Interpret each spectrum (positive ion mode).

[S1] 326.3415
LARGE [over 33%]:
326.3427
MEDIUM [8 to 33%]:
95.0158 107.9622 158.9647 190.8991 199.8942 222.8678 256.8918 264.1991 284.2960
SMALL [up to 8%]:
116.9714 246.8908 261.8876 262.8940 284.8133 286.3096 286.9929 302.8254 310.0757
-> Best ion formula, uncertain: C21H44NO+. A better scan would help confirm this. Elutes at 499 s.

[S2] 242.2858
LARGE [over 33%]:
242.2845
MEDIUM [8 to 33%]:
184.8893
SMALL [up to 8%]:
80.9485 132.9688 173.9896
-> Best ion formula, uncertain: C16H36N+. Elutes at 499 s.

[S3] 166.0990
LARGE [over 33%]:
124.0876 [C6H10N3+ (loss of C2H2O)] 166.0969 [C8H12N3O+ (precursor)]
MEDIUM [8 to 33%]:
125.0701 [C6H9N2O+ (loss of C2H3N)] 125.0846
SMALL [up to 8%]:
84.0455 [C4H6NO+ (loss of C4H6N2)] 120.0810 122.0915 123.0901 149.0695 149.1076 151.0066
-> C8H12N3O+; most likely C8H11N3O as [M+H]+. No structure assigned. Elutes at 501 s.
Ranked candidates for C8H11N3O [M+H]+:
- N-(2,4-diaminophenyl)acetamide, CC(=O)Nc1ccc(N)cc1N, p=0.06
- CC(=O)Nc1ccc(C)c(N)n1 (in silico), p=0.05
- CC(=O)Nc1nc(N)ccc1C (in silico), p=0.04
- CC(=O)Nc1cc(C)cc(N)n1 (in silico), p=0.04
- not listed, p=0.81

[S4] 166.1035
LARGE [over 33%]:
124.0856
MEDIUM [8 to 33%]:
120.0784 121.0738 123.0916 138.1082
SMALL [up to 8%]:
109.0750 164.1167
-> Neutral losses: CO to 138.1082. Elutes at 503 s.

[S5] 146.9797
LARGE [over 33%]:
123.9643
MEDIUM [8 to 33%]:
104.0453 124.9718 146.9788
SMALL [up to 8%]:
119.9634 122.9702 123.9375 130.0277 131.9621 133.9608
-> Reads as inorganic or metal-containing ion. Elutes at 503 s.

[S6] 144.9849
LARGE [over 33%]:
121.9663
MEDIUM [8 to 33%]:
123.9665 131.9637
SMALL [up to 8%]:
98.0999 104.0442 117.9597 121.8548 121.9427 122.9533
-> Likely chromium adduct ion: CrC2H7NO3+. Elutes at 508 s.

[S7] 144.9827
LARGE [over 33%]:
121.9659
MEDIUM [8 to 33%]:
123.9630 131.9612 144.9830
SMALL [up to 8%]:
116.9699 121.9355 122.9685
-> Reads as inorganic or metal-containing ion. Elutes at 511 s.

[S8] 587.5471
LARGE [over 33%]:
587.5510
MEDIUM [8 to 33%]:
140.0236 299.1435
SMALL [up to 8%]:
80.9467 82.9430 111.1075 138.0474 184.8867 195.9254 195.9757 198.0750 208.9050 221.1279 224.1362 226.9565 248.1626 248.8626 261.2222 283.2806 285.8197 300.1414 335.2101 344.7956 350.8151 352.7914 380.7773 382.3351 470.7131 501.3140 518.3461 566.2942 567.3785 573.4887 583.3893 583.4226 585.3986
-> Best ion formula, uncertain: C36H72N2NaO2+. Another ion of the same compound would help confirm this. Elutes at 521 s.

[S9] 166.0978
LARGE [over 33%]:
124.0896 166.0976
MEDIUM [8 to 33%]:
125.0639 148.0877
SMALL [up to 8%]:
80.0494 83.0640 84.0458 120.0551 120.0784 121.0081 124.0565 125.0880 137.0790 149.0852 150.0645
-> C8H12N3O+; most likely C8H11N3O as [M+H]+. No structure assigned. Elutes at 521 s.

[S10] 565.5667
LARGE [over 33%]:
282.2814 [C18H36NO+] 565.5667 [C36H73N2O2+ (precursor)]
MEDIUM [8 to 33%]:
81.0341 [C5H5O+] 117.0892 158.9645 186.1262 226.9619 247.8329 299.3016 310.3125 [C20H40NO+] 311.3199 563.3757
SMALL [up to 8%]:
115.0727 131.0814 [C5H11N2O2+] 146.1092 157.1013 [C12H13+] 168.0356 233.1815 247.2458 273.1911 281.2987 300.3040 360.0332 371.7425 379.2359 380.1678 394.9223 461.3310 503.3254 561.3973 562.6207
-> C36H73N2O2+; most likely C36H72N2O2 as [M+H]+. No structure assigned. A better scan would help confirm this. Elutes at 522 s.
Ranked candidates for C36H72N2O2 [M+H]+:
- N-[2-(hexadecanoylamino)ethyl]octadecanamide, CCCCCCCCCCCCCCCCCC(=O)NCCNC(=O)CCCCCCCCCCCCCCC, p=0.25
- N-[4-(hexadecanoylamino)butyl]hexadecanamide, CCCCCCCCCCCCCCCC(=O)NCCCCNC(=O)CCCCCCCCCCCCCCC, p=0.13
- not listed, p=0.62

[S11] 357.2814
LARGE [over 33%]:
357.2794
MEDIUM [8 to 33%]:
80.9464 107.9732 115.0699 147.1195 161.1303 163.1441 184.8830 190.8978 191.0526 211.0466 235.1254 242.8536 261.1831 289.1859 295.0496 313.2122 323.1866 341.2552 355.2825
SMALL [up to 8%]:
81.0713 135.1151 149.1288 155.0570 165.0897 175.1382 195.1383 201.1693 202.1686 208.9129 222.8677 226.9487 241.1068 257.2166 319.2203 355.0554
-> Best ion formula, uncertain: C24H37O2+. A better scan would help confirm this. Elutes at 524 s.

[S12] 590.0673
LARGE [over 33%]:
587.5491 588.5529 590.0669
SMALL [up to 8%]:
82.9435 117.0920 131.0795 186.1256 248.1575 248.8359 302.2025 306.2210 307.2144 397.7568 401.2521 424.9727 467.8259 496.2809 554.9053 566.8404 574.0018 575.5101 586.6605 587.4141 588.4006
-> Reads as inorganic or metal-containing ion. A better scan would help confirm this. Elutes at 524 s.

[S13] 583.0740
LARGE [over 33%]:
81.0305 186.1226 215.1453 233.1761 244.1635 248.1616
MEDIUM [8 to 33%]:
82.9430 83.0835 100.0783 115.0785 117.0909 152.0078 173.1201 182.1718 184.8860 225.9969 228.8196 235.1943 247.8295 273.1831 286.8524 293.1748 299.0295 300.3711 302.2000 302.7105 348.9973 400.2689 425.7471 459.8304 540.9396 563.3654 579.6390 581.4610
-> Reads as inorganic or metal-containing ion. A better scan would help confirm this. Elutes at 526 s.

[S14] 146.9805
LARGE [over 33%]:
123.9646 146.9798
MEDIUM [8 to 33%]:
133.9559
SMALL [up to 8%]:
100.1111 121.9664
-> Reads as inorganic or metal-containing ion. Elutes at 532 s.

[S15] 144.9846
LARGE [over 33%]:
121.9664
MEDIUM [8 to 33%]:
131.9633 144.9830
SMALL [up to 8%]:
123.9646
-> Reads as inorganic or metal-containing ion. Elutes at 534 s.

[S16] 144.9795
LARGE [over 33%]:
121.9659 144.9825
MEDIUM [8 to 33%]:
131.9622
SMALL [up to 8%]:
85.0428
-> Reads as inorganic or metal-containing ion. Elutes at 535 s.

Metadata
Species: Homo sapiens
Instrument: impact
Preparation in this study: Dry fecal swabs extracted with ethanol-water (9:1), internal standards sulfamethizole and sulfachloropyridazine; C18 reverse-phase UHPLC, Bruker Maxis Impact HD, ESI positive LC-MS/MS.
Material: feces
Method: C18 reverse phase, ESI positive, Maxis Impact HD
Time: day 18
Clinical group: healthy
Extract: ethanol-water (9:1)
Title: Malawi Legume Study
